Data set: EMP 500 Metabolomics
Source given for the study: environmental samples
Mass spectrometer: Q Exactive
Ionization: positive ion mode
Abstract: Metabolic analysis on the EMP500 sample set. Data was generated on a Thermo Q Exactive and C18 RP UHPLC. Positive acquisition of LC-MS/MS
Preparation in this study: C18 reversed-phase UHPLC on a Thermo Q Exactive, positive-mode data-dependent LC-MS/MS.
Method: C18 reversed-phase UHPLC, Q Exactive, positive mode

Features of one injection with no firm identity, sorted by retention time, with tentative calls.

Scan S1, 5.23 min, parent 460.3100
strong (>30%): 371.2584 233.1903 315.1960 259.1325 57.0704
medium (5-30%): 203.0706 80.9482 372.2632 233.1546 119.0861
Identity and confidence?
Small ions: 119.0861 C9H11+, 57.0704 C4H9+.

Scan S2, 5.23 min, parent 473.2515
strong (>30%): 233.1537 [C15H21O2+] 473.2512 [C25H38NaO7+ (precursor)] 234.1573
medium (5-30%): 57.0704 [C4H9+] 80.9481
weak (<5%): 101.0712 433.3575 59.0609 179.1077 130.1540
Annotation?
Ion C25H38NaO7+, likely [M+Na]+ of C25H38O7; structure open. This ion alone may not settle the call. Confidence 0.82.

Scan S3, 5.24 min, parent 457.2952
strong (>30%): 57.0704 [C4H9+] 271.1690 [C18H23O2+]
medium (5-30%): 199.1326 [C11H19O3+] 355.2266 [C23H31O3+] 327.2321 [C22H31O2+] 221.1169 [C13H17O3+] 87.0443 [C4H7O2+] 299.1628 [C19H23O3+] 299.2362 [C21H31O+] 243.1024 [C15H15O3+]
Identity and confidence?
Tentative composition C28H41O5+. Confidence 0.63.
